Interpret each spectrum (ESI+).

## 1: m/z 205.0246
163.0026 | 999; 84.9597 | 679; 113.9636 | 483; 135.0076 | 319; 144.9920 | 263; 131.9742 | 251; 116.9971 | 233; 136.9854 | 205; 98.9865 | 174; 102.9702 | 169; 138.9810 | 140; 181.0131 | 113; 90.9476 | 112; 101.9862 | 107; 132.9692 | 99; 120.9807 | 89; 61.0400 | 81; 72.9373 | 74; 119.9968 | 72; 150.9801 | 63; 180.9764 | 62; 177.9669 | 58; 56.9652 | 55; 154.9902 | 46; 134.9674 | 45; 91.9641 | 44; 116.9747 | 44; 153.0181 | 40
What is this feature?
Likely inorganic or metal-containing ion. tR 6.4 min.

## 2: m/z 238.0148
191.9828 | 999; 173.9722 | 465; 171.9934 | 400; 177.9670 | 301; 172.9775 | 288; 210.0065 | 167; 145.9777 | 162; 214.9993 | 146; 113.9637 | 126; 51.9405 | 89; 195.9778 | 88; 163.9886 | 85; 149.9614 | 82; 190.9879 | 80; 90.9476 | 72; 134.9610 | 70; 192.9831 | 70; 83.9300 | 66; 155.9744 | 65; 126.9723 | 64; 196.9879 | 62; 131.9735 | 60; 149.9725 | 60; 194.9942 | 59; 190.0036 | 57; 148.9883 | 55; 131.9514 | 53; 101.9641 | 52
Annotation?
Likely inorganic or metal-containing ion. tR 6.5 min.

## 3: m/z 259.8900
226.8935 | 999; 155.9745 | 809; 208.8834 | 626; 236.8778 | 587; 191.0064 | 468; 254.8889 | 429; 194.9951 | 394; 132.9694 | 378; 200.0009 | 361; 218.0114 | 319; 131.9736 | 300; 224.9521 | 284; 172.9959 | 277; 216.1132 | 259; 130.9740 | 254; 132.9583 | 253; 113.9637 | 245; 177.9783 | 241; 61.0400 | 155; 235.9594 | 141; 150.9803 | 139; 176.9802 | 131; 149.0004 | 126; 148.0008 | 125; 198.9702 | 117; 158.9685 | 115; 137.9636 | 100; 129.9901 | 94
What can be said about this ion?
Likely inorganic or metal-containing ion. tR 6.5 min.

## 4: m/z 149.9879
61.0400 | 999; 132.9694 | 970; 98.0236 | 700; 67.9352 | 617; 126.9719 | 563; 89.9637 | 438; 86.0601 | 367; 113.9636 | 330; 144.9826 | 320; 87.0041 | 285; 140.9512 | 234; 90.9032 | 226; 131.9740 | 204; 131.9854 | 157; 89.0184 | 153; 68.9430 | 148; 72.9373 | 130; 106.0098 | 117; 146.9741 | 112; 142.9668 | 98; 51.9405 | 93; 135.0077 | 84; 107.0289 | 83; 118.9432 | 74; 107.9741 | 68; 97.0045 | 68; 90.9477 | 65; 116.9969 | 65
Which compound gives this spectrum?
Likely inorganic or metal-containing ion. tR 6.5 min.

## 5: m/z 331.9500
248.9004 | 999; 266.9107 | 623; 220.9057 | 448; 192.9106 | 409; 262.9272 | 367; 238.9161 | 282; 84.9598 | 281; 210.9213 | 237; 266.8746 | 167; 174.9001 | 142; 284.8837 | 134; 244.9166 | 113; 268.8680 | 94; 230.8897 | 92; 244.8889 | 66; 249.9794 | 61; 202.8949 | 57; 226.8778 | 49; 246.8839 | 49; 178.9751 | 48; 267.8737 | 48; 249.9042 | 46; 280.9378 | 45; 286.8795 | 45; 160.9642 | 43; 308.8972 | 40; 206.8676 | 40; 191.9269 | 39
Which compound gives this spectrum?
Likely inorganic or metal-containing ion. tR 6.5 min.

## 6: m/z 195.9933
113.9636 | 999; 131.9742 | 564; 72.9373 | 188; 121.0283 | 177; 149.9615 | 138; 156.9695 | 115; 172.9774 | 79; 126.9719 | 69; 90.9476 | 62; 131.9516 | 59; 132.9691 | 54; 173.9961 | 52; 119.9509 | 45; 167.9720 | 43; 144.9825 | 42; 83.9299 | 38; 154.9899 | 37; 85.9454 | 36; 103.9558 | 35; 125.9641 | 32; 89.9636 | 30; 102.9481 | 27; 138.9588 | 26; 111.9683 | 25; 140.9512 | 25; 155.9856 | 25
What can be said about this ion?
Likely inorganic or metal-containing ion. tR 6.5 min.

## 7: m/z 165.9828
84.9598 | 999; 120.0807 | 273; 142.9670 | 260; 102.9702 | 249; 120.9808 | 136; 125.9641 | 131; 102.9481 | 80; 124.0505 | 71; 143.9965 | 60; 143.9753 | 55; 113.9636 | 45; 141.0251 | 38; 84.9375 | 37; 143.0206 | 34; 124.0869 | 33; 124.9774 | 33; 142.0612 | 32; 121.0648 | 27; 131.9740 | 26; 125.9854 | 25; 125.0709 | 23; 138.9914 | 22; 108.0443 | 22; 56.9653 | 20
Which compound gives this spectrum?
Likely inorganic or metal-containing ion. A better scan would help confirm this. tR 6.5 min.

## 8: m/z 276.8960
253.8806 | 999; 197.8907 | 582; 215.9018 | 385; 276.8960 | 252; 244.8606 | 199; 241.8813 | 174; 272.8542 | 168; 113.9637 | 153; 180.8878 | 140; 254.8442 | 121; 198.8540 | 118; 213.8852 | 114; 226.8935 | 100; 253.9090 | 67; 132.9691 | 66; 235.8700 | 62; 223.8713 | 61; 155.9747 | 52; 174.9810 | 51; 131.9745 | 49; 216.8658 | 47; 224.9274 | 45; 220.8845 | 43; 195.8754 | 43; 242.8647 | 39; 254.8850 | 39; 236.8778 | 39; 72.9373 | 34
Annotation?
Likely inorganic or metal-containing ion. tR 6.5 min.

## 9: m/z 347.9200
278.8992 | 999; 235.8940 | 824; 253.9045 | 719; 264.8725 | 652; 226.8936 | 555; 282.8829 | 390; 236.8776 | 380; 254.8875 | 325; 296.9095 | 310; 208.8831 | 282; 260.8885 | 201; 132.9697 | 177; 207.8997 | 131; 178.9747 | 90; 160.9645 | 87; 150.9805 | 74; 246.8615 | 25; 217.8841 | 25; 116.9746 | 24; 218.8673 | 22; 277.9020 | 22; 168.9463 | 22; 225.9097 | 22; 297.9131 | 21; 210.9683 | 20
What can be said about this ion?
Likely inorganic or metal-containing ion. tR 6.5 min.

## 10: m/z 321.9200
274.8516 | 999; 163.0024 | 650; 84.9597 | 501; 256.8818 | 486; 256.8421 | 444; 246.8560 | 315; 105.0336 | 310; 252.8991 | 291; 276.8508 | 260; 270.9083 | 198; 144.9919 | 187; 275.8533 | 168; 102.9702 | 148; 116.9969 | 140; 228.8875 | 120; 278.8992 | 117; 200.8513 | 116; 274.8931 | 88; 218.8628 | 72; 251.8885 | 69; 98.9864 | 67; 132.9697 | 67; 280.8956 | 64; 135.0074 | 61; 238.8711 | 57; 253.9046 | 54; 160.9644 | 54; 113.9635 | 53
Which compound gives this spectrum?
Likely inorganic or metal-containing ion. tR 6.5 min.

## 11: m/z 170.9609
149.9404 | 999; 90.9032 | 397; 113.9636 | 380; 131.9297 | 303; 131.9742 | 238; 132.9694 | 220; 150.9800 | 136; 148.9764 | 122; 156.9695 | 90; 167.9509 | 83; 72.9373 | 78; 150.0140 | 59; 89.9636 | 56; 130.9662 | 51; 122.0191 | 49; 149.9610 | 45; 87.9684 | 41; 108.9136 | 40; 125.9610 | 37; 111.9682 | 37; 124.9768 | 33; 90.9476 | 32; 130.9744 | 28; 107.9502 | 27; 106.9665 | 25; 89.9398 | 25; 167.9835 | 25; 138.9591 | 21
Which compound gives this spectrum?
Likely inorganic or metal-containing ion. tR 6.6 min.

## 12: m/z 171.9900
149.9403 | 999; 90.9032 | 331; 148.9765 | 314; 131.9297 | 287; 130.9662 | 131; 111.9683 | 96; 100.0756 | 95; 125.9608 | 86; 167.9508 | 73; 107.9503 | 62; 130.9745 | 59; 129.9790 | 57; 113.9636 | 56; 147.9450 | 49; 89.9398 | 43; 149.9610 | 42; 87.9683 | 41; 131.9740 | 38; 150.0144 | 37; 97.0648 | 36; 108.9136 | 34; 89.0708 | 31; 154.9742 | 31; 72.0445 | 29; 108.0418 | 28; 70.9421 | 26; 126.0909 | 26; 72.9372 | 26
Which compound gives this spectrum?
Likely inorganic or metal-containing ion. tR 6.6 min.

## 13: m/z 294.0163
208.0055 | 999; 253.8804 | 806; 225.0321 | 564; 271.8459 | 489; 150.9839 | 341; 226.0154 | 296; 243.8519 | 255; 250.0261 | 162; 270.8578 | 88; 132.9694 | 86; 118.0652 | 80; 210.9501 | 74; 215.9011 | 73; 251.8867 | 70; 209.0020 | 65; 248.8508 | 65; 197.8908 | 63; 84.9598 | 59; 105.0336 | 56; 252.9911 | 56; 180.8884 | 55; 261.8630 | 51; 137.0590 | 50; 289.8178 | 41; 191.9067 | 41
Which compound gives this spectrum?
Likely inorganic or metal-containing ion. tR 6.6 min.

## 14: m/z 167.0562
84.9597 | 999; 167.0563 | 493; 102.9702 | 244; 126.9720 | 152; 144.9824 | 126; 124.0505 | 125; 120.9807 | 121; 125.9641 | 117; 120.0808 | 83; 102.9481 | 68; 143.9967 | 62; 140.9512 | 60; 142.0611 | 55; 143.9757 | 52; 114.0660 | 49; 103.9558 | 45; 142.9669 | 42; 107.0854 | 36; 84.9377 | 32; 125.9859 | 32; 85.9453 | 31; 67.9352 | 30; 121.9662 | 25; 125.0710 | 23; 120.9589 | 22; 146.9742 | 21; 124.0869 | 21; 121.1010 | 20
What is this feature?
C6H7N4O2+; most likely C6H6N4O2 as [M+H]+. No structure assigned. Some main peaks are unassigned, so the spectrum may be mixed. tR 6.6 min.

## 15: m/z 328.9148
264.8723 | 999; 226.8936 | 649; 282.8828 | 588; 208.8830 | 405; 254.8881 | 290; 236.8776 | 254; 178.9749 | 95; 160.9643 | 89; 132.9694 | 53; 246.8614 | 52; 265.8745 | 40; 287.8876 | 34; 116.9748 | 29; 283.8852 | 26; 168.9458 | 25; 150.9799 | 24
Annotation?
Likely inorganic or metal-containing ion. tR 6.6 min.

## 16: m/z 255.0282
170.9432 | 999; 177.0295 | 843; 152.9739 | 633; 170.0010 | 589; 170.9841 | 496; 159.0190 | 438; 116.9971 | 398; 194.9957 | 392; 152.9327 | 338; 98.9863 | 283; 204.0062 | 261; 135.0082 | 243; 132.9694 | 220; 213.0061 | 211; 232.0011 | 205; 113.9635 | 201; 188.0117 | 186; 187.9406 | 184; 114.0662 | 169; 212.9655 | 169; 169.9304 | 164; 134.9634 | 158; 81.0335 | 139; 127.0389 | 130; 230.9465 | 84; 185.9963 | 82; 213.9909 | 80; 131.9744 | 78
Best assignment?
Low-mass fragments fit 127.0389 C6H7O3+, 81.0335 C5H5O+. tR 6.6 min.

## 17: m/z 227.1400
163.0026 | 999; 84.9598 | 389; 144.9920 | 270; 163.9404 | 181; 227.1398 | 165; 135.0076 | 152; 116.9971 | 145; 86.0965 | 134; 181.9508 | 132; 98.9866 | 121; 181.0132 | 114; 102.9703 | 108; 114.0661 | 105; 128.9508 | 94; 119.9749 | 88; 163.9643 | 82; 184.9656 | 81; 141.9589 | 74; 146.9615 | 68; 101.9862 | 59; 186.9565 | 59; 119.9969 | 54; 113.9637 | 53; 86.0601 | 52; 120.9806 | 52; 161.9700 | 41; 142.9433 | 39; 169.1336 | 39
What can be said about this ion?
Low-mass fragments fit 86.0965 C5H12N+, 86.0601 C4H8NO+. tR 6.6 min.

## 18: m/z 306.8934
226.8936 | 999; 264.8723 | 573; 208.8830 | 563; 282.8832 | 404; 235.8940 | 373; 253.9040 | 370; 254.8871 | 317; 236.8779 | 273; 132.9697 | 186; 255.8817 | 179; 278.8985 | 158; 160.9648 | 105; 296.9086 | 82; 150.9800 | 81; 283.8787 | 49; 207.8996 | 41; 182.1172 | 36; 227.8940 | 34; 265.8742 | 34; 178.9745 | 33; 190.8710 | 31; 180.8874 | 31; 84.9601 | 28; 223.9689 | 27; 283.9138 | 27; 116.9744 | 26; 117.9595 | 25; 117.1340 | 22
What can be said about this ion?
Likely inorganic or metal-containing ion. tR 6.6 min.

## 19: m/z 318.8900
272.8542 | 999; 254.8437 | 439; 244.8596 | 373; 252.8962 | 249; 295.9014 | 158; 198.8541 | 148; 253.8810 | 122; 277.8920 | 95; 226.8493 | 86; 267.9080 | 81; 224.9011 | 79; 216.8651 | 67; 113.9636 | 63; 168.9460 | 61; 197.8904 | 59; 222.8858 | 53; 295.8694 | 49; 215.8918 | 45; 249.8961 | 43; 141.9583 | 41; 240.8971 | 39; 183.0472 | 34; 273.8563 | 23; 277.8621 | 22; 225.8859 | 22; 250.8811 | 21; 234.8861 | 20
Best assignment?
Likely inorganic or metal-containing ion. tR 6.6 min.

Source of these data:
Acquired on: Q Exactive
Run type: blank
Method: C18 RP-UHPLC positive mode, Q Exactive
Study: SEED Grants - - Urine
